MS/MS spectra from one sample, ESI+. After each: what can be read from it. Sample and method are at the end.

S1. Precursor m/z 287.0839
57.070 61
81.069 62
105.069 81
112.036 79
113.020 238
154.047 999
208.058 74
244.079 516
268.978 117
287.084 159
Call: Ion C9H16N2NaO7+, likely [M+Na]+ of C9H16N2O7; structure open. Estimated probability 0.70. RT = 1.6 min

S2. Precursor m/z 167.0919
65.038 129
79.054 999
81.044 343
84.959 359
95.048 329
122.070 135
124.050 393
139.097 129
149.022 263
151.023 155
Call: Precursor loses CO to 139.097, CH3NO to 122.070. Ion C7H11N4O+, likely [M+H]+ of C7H10N4O; structure open. A better scan would help confirm this. Estimated probability 0.74. RT = 1.6 min.
Possible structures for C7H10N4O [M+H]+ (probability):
- 4-amino-5-formamidomethyl-2-methylpyrimidine, Cc1ncc(CNC=O)c(N)n1, p=0.23
- Cc1cnc(CNC=O)nc1N (in silico), p=0.04
- 3-methyl-7,8-dihydro-4H-imidazo[4,5-d][1,3]diazepin-8-ol, Cn1cnc2c1NC=NCC2O, p=0.04
- not listed, p=0.69

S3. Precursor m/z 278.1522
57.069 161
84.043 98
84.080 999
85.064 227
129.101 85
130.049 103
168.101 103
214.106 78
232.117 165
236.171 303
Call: [M+H]+ of C11H23N3O3S; a weak lead is Lys-Met, CSCCC(NC(=O)C(N)CCCCN)C(=O)O or something close to it. Class: Carboxylic acids and derivatives. Estimated probability 0.53. RT = 1.6 min.
Possible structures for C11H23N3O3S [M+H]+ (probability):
- Lys-Met, CSCCC(NC(=O)C(N)CCCCN)C(=O)O, p=0.53
- not listed, p=0.47

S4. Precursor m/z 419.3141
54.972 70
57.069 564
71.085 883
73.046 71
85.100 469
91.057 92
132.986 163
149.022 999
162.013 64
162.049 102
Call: Low-mass fragments fit 85.100 C6H13+, 71.085 C5H11+, 57.069 C4H9+. Candidate ion formulas, none certain: C26H43O4+ (score 0.75, explains 62%). Top candidate: [M+H]+ of C26H42O4. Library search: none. RT = 1.6 min

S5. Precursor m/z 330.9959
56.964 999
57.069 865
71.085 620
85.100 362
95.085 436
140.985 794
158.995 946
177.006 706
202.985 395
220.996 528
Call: Low-mass fragments fit 95.085 C7H11+, 85.100 C6H13+, 71.085 C5H11+, 57.069 C4H9+. No confident formula. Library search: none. RT = 1.6 min

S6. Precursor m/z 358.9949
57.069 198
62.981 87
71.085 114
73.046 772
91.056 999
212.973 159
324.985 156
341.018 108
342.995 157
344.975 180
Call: Low-mass fragments fit 71.085 C5H11+, 57.069 C4H9+. No confident formula. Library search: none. RT = 1.6 min

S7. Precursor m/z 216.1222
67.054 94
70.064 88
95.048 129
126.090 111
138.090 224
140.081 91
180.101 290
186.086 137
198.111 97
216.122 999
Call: Precursor loses H2O to 198.111, 2 H2O to 180.101, C6H10O4 to 70.064. Ion C10H18NO4+, likely [M+H]+ of C10H17NO4; structure open. Estimated probability 0.75. RT = 1.6 min

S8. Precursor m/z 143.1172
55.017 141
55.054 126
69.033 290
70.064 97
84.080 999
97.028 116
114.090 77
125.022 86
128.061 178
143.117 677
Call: Ion C7H15N2O+, likely [M+H]+ of C7H14N2O; structure open. Estimated probability 0.71. RT = 1.6 min

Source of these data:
Sample origin: Homo sapiens
MS platform: Orbitrap Fusion Lumos
Study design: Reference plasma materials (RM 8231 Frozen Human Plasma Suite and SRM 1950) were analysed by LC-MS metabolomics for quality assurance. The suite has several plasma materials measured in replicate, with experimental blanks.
Material: plasma (NIST RM 8231 suite)
Method: C18 HSS T3, positive mode
Group: suite 3 material B
Extract: cold ethanol protein precipitation
Dataset: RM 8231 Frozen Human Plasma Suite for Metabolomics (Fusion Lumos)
